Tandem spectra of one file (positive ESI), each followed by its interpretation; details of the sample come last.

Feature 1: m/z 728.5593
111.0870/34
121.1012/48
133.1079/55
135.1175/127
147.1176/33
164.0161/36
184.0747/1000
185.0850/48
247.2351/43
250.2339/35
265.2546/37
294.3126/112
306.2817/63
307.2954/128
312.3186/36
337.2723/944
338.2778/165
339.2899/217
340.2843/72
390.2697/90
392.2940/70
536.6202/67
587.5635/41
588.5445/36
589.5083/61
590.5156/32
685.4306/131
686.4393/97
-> Composition C41H79NO7P+; not identified further. Observed at 9.4 min.

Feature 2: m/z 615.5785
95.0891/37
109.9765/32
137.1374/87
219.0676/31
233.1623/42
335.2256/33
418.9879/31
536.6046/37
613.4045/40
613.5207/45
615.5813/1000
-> Composition C38H76N2NaO2+; not identified further. This ion alone may not settle the call. Observed at 9.5 min.

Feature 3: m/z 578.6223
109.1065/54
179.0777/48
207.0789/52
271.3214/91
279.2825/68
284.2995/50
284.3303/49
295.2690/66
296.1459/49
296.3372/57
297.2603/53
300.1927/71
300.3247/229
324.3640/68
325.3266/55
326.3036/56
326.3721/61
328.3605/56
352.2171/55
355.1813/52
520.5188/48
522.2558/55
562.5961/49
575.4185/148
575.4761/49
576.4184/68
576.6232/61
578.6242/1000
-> Tentative composition C39H80NO+. Observed at 9.5 min.

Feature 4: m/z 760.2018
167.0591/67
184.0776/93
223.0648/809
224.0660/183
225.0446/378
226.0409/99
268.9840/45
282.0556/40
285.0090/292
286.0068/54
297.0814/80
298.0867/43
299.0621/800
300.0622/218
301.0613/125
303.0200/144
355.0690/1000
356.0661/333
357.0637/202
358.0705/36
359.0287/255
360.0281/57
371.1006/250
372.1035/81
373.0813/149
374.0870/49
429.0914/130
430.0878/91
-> Likely siloxane background ion. (p = 0.95). Observed at 9.7 min.

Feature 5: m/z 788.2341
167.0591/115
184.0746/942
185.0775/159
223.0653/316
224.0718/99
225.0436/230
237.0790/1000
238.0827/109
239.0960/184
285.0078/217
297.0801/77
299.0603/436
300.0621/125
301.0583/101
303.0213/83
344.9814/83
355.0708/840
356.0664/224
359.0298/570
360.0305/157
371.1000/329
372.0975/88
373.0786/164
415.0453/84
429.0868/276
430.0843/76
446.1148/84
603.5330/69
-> Likely siloxane background ion. A better scan would help confirm this. (p = 0.93). Observed at 9.7 min.

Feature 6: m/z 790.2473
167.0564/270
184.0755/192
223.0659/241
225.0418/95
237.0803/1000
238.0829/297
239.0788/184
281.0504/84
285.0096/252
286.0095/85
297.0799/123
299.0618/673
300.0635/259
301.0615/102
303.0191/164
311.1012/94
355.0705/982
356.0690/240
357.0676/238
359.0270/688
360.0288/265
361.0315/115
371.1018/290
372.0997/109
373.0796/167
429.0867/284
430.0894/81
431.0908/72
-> Likely siloxane background ion. (p = 0.95). Observed at 9.7 min.

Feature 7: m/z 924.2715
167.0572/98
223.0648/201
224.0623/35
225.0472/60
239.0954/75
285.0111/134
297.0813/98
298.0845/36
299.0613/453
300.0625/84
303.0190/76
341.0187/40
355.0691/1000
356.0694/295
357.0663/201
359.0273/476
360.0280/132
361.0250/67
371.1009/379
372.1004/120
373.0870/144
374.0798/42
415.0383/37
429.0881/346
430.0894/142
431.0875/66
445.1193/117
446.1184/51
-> Likely siloxane background ion. (p = 0.95). Observed at 9.8 min.

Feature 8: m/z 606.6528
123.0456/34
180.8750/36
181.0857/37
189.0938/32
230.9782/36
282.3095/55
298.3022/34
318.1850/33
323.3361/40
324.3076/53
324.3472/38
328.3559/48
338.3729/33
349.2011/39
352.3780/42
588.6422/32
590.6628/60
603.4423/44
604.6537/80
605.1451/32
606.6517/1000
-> Likely siloxane background ion. A better scan would help confirm this. (p = 0.91). Observed at 9.9 min.

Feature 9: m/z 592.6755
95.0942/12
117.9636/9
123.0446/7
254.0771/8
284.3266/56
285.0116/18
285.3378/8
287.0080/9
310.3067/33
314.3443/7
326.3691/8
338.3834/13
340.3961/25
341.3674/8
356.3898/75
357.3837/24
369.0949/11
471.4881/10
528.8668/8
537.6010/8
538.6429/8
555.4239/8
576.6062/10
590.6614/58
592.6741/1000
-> Composition C41H86N+; not identified further. A better scan would help confirm this. Observed at 10.1 min.

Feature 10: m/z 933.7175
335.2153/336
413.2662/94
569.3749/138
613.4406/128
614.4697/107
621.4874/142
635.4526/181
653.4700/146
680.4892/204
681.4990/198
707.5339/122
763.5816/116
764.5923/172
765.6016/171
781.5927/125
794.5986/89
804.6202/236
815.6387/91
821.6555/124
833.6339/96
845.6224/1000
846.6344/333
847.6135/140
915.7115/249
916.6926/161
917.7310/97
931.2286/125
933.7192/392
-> Neutral losses: NH3 to 916.6926, H2O to 915.7115. Observed at 10.1 min.

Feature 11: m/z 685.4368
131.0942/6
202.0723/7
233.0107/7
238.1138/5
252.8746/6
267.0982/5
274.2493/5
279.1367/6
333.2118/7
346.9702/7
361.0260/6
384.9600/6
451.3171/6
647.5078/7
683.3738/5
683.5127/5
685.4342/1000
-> Composition C42H63NaO4P+; not identified further. This ion alone may not settle the call. Observed at 10.2 min.

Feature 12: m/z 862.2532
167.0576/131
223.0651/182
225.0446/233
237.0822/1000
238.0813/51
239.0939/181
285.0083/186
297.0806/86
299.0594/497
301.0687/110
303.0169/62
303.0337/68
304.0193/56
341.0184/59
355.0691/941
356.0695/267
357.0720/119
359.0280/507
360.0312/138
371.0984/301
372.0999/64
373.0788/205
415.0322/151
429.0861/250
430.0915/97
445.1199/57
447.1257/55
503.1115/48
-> Likely siloxane background ion. (p = 0.95). Observed at 10.3 min.

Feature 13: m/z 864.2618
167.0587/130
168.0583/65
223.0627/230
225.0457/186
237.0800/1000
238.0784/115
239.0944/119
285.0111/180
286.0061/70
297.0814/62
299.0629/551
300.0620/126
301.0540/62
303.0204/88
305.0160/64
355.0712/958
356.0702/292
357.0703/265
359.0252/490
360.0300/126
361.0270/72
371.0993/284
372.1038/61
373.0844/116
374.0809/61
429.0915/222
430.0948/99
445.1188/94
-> Likely siloxane background ion. (p = 0.95). Observed at 10.3 min.

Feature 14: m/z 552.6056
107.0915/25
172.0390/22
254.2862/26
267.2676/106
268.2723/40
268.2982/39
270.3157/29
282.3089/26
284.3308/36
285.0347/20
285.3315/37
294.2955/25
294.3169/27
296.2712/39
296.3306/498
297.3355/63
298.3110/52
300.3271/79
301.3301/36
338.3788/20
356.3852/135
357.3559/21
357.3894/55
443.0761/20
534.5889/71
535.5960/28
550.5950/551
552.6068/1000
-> Tentative composition C37H78NO+. Observed at 10.3 min.

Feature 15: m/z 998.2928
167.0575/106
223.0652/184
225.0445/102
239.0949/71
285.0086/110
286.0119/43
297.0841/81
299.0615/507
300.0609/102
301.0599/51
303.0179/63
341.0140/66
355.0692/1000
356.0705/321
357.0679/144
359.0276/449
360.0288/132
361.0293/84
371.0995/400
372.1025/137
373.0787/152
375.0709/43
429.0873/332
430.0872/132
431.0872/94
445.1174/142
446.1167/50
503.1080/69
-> Likely siloxane background ion. (p = 0.95). Observed at 10.4 min.

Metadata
Mass spectrometer: impact
Run type: blank
Data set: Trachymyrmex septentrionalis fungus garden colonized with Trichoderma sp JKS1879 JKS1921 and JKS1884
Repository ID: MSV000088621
